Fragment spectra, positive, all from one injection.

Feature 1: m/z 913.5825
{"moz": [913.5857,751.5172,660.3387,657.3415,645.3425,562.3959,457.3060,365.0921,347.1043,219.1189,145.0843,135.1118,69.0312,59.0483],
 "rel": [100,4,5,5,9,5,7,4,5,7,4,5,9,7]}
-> Fragments with one fitting formula: 59.0483 C3H7O+. Elutes at 3.2 min.

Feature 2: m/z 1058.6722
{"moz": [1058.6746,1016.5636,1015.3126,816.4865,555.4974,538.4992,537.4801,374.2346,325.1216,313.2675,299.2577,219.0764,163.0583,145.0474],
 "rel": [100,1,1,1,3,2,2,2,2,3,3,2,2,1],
 "ion": ["C53H93N7NaO13+ (precursor)","","","","","","","","","","C18H35O3+","","",""]}
-> Tentative composition C53H93N7NaO13+. Elutes at 3.0 min.

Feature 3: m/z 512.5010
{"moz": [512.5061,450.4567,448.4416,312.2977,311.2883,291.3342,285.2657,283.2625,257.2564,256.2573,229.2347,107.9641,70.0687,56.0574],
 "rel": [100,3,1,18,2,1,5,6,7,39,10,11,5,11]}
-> Tentative composition C32H66NO3+. This scan alone may not settle the call. Elutes at 3.3 min.

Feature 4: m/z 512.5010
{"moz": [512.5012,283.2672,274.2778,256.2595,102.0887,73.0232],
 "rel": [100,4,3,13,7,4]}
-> Tentative composition C32H66NO3+. Elutes at 3.3 min.

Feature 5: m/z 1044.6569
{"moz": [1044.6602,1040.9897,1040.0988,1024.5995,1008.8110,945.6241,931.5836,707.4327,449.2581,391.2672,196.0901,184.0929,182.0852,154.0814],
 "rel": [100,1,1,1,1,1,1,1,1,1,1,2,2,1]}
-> [M+Na]+ of C52H91N7O13; probably Surfactin B, CC(C)CCCCCCCCC1CC(=O)NC(CCC(=O)O)C(=O)NC(CC(C)C)C(=O)NC(CC(C)C)C(=O)NC(C(C)C)C(=O)NC(CC(=O)O)C(=O)NC(CC(C)C)C(=O)NC(CC(C)C)C(=O)O1 or a near isomer. This scan alone may not settle the call. Elutes at 3.0 min.
Possible structures for C52H91N7O13 [M+Na]+ (probability): 0.20 Surfactin, CCCCCCCCCCCC1CC(=O)NC(CCC(=O)O)C(=O)NC(CC(C)C)C(=O)NC(CC(C)C)C(=O)NC(C(C)C)C(=O)NC(CC(=O)O)C(=O)NC(CC(C)C)C(=O)NC(CC(C)C)C(=O)O1; 0.08 Surfactin B, CC(C)CCCCCCCCC1CC(=O)NC(CCC(=O)O)C(=O)NC(CC(C)C)C(=O)NC(CC(C)C)C(=O)NC(C(C)C)C(=O)NC(CC(=O)O)C(=O)NC(CC(C)C)C(=O)NC(CC(C)C)C(=O)O1; 0.72 other

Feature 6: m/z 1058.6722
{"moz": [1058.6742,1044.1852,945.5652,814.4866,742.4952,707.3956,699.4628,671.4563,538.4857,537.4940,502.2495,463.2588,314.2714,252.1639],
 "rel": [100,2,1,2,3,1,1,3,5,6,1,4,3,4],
 "ion": ["C53H93N7NaO13+ (precursor)","","","","","","","","","","","","","C8H22N5O4+"]}
-> Tentative composition C53H93N7NaO13+. Elutes at 3.0 min.

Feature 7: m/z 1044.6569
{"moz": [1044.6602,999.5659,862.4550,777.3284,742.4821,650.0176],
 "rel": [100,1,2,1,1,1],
 "ion": ["C52H91N7NaO13+ (precursor)","","C39H65N7NaO13+","","",""]}
-> [M+Na]+ of C52H91N7O13; probably Surfactin B, CC(C)CCCCCCCCC1CC(=O)NC(CCC(=O)O)C(=O)NC(CC(C)C)C(=O)NC(CC(C)C)C(=O)NC(C(C)C)C(=O)NC(CC(=O)O)C(=O)NC(CC(C)C)C(=O)NC(CC(C)C)C(=O)O1 or a near isomer. This scan alone may not settle the call. Elutes at 3.0 min.
Possible structures for C52H91N7O13 [M+Na]+ (probability): 0.27 Surfactin, CCCCCCCCCCCC1CC(=O)NC(CCC(=O)O)C(=O)NC(CC(C)C)C(=O)NC(CC(C)C)C(=O)NC(C(C)C)C(=O)NC(CC(=O)O)C(=O)NC(CC(C)C)C(=O)NC(CC(C)C)C(=O)O1; 0.05 Surfactin B, CC(C)CCCCCCCCC1CC(=O)NC(CCC(=O)O)C(=O)NC(CC(C)C)C(=O)NC(CC(C)C)C(=O)NC(C(C)C)C(=O)NC(CC(=O)O)C(=O)NC(CC(C)C)C(=O)NC(CC(C)C)C(=O)O1; 0.68 other

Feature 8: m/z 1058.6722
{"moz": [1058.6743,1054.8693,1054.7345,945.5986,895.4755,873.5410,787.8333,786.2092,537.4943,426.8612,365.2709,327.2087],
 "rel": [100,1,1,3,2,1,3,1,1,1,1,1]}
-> [M+Na]+ of C53H93N7O13; a weak lead is Surfactin C, CC(C)CCCCCCCCCC1CC(O)=NC(CCC(=O)O)C(O)=NC(CC(C)C)C(O)=NC(CC(C)C)C(O)=NC(C(C)C)C(O)=NC(CC(=O)O)C(O)=NC(CC(C)C)C(O)=NC(CC(C)C)C(=O)O1 or something close to it. Elutes at 3.1 min.

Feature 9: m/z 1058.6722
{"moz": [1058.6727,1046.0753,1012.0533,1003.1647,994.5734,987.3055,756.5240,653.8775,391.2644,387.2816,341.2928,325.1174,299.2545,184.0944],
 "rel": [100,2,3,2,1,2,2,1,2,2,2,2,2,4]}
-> Tentative composition C53H93N7NaO13+. This scan alone may not settle the call. Elutes at 3.1 min.
Possible structures for C53H93N7O13 [M+Na]+ (probability): 0.30 Surfactin C, CC(C)CCCCCCCCCC1CC(O)=NC(CCC(=O)O)C(O)=NC(CC(C)C)C(O)=NC(CC(C)C)C(O)=NC(C(C)C)C(O)=NC(CC(=O)O)C(O)=NC(CC(C)C)C(O)=NC(CC(C)C)C(=O)O1; 0.70 other

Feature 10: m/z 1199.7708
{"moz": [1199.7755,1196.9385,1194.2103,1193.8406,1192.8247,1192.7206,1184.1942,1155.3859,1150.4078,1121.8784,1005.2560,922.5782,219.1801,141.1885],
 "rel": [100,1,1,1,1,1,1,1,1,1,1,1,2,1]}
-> Tentative composition C73H108NaO12+. This scan alone may not settle the call. Elutes at 3.4 min.

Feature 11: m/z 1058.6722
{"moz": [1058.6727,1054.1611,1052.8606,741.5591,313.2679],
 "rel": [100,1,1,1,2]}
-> [M+Na]+ of C53H93N7O13; a weak lead is Surfactin C, CC(C)CCCCCCCCCC1CC(O)=NC(CCC(=O)O)C(O)=NC(CC(C)C)C(O)=NC(CC(C)C)C(O)=NC(C(C)C)C(O)=NC(CC(=O)O)C(O)=NC(CC(C)C)C(O)=NC(CC(C)C)C(=O)O1 or something close to it. Elutes at 3.0 min.
Possible structures for C53H93N7O13 [M+Na]+ (probability): 0.41 Surfactin C, CC(C)CCCCCCCCCC1CC(O)=NC(CCC(=O)O)C(O)=NC(CC(C)C)C(O)=NC(CC(C)C)C(O)=NC(C(C)C)C(O)=NC(CC(=O)O)C(O)=NC(CC(C)C)C(O)=NC(CC(C)C)C(=O)O1; 0.59 other

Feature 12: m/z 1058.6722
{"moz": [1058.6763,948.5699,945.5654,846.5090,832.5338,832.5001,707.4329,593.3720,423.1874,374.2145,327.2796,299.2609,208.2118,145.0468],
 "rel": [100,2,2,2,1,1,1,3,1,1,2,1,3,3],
 "ion": ["C53H93N7NaO13+ (precursor)","","","","","","","","","","C22H35N2+","","",""]}
-> Tentative composition C53H93N7NaO13+. Elutes at 3.0 min.

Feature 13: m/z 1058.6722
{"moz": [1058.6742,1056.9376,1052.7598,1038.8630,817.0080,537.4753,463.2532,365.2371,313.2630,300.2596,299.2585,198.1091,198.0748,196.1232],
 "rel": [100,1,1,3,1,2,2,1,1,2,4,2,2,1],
 "ion": ["C53H93N7NaO13+ (precursor)","","","","","","","","","","C18H35O3+","","",""]}
-> [M+Na]+ of C53H93N7O13; a weak lead is Surfactin C, CC(C)CCCCCCCCCC1CC(O)=NC(CCC(=O)O)C(O)=NC(CC(C)C)C(O)=NC(CC(C)C)C(O)=NC(C(C)C)C(O)=NC(CC(=O)O)C(O)=NC(CC(C)C)C(O)=NC(CC(C)C)C(=O)O1 or something close to it. Elutes at 3.0 min.
Possible structures for C53H93N7O13 [M+Na]+ (probability): 0.39 Surfactin C, CC(C)CCCCCCCCCC1CC(O)=NC(CCC(=O)O)C(O)=NC(CC(C)C)C(O)=NC(CC(C)C)C(O)=NC(C(C)C)C(O)=NC(CC(=O)O)C(O)=NC(CC(C)C)C(O)=NC(CC(C)C)C(=O)O1; 0.61 other

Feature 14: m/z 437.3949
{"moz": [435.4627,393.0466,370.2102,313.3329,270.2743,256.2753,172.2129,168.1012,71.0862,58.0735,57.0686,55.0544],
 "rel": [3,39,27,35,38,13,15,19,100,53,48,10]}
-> Fragments with one fitting formula: 71.0862 C5H11+, 57.0686 C4H9+, 55.0544 C4H7+. Elutes at 3.5 min.

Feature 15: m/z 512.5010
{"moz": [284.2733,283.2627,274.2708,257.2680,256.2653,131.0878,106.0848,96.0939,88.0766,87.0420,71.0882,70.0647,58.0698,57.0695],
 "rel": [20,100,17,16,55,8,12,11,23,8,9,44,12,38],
 "ion": ["","C18H35O2+","C16H36NO2+","","","","C4H12NO2+","","C4H10NO+","","","C4H8N+","","C4H9+"]}
-> Tentative composition C32H66NO3+. This scan alone may not settle the call. Elutes at 3.1 min.

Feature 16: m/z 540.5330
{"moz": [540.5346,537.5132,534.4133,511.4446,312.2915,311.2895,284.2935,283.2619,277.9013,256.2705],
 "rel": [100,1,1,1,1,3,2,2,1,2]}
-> Ion formula C34H70NO3+; adduct and structure open. This scan alone may not settle the call. Elutes at 3.5 min.

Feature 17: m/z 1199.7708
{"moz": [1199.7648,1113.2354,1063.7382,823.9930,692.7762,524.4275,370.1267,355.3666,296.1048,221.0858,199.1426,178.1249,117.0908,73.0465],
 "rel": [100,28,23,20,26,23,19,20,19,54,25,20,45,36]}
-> Ion formula C73H108NaO12+; adduct and structure open. This scan alone may not settle the call. Elutes at 3.4 min.

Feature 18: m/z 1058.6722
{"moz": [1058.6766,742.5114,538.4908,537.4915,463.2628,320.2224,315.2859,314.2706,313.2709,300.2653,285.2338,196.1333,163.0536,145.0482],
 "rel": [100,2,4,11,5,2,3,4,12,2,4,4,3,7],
 "ion": ["C53H93N7NaO13+ (precursor)","","","","","C19H30NO3+","","","","","","C11H18NO2+","C13H7+",""]}
-> [M+Na]+ of C53H93N7O13; a weak lead is Surfactin C, CC(C)CCCCCCCCCC1CC(O)=NC(CCC(=O)O)C(O)=NC(CC(C)C)C(O)=NC(CC(C)C)C(O)=NC(C(C)C)C(O)=NC(CC(=O)O)C(O)=NC(CC(C)C)C(O)=NC(CC(C)C)C(=O)O1 or something close to it. Elutes at 3.0 min.
Possible structures for C53H93N7O13 [M+Na]+ (probability): 0.35 Surfactin C, CC(C)CCCCCCCCCC1CC(O)=NC(CCC(=O)O)C(O)=NC(CC(C)C)C(O)=NC(CC(C)C)C(O)=NC(C(C)C)C(O)=NC(CC(=O)O)C(O)=NC(CC(C)C)C(O)=NC(CC(C)C)C(=O)O1; 0.65 other

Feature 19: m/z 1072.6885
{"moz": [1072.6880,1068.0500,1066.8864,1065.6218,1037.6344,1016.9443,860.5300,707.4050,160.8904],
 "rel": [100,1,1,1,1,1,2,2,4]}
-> Tentative composition C54H95N7NaO13+. This scan alone may not settle the call. Elutes at 3.0 min.

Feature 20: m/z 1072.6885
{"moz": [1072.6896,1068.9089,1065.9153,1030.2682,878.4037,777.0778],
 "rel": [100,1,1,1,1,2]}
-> Tentative composition C54H95N7NaO13+. This scan alone may not settle the call. Elutes at 3.0 min.

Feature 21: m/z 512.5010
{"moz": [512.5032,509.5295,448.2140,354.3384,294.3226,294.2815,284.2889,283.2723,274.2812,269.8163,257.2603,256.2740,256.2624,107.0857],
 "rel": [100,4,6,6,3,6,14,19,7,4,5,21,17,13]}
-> Tentative composition C32H66NO3+. This scan alone may not settle the call. Elutes at 3.1 min.

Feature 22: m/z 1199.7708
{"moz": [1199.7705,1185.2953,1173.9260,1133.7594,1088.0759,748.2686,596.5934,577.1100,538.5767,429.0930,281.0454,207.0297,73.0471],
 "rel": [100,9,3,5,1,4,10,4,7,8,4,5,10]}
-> Ion formula C73H108NaO12+; adduct and structure open. This scan alone may not settle the call. Elutes at 3.4 min.

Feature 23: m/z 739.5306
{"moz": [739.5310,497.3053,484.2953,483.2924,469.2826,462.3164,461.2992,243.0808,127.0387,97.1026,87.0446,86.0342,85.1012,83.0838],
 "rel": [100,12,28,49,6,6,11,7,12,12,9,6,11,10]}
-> Fragments with one fitting formula: 87.0446 C4H7O2+, 85.1012 C6H13+, 83.0838 C6H11+. Elutes at 3.5 min.

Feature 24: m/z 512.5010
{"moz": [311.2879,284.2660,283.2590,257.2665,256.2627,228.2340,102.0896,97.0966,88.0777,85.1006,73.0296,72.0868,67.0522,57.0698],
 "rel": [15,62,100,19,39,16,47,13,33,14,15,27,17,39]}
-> Tentative composition C32H66NO3+. This scan alone may not settle the call. Some main peaks are unassigned, so the spectrum may be mixed. Elutes at 3.3 min.

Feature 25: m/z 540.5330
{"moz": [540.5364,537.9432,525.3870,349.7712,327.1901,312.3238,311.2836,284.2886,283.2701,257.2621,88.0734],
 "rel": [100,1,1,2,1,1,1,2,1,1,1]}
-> Tentative composition C34H70NO3+. Elutes at 3.5 min.

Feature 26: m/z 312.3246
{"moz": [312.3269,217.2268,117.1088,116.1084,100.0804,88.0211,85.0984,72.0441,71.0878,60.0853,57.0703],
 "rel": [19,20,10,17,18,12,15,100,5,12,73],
 "ion": ["C20H42NO+ (precursor)","","","","","","","C3H6NO+","","","C4H9+"]}
-> Tentative composition C20H42NO+. Elutes at 3.5 min.
Possible structures for C20H41NO [M+H]+ (probability): 0.04 Icosanamide, CCCCCCCCCCCCCCCCCCCC(N)=O; 0.03 N,N-dimethyloctadecanamide, CCCCCCCCCCCCCCCCCC(=O)N(C)C; 0.03 N-ethyl-7-methyl-2-(3-methylhexyl)decanamide, CCCC(C)CCCCC(CCC(C)CCC)C(=O)NCC; 0.90 other

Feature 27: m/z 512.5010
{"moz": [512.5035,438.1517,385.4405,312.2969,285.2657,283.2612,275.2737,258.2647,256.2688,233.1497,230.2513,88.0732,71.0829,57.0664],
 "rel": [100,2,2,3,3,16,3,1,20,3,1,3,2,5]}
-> Tentative composition C32H66NO3+. This scan alone may not settle the call. Elutes at 3.3 min.

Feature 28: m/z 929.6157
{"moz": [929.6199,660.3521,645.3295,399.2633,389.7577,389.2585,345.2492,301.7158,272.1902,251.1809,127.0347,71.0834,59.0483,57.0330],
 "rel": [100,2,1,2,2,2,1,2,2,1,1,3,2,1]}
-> Fragments with one fitting formula: 59.0483 C3H7O+, 57.0330 C3H5O+. Elutes at 3.5 min.

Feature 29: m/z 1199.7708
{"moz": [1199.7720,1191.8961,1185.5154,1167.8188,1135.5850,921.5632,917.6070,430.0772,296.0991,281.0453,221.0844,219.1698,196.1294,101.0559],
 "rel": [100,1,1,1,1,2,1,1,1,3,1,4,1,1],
 "ion": ["C73H108NaO12+ (precursor)","","","","","","","","","","","C13H24NaO+","",""]}
-> Likely Antioxidant 1010, CC(C)(C)c1cc(CCC(=O)OCC(COC(=O)CCc2cc(C(C)(C)C)c(O)c(C(C)(C)C)c2)(COC(=O)CCc2cc(C(C)(C)C)c(O)c(C(C)(C)C)c2)COC(=O)CCc2cc(C(C)(C)C)c(O)c(C(C)(C)C)c2)cc(C(C)(C)C)c1O (C73H108O12, [M+Na]+). This scan alone may not settle the call. Elutes at 3.4 min.
Possible structures for C73H108O12 [M+Na]+ (probability): 0.86 Antioxidant 1010, CC(C)(C)c1cc(CCC(=O)OCC(COC(=O)CCc2cc(C(C)(C)C)c(O)c(C(C)(C)C)c2)(COC(=O)CCc2cc(C(C)(C)C)c(O)c(C(C)(C)C)c2)COC(=O)CCc2cc(C(C)(C)C)c(O)c(C(C)(C)C)c2)cc(C(C)(C)C)c1O; 0.14 other

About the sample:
Sample origin: Antarctic bacteria
Acquired on: Agilent QTOF
Study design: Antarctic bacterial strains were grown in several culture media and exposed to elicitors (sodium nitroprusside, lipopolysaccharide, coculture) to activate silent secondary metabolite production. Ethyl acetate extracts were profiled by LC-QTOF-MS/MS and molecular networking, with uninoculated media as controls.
This injection: treatment: untreated control; medium: SCA
Title: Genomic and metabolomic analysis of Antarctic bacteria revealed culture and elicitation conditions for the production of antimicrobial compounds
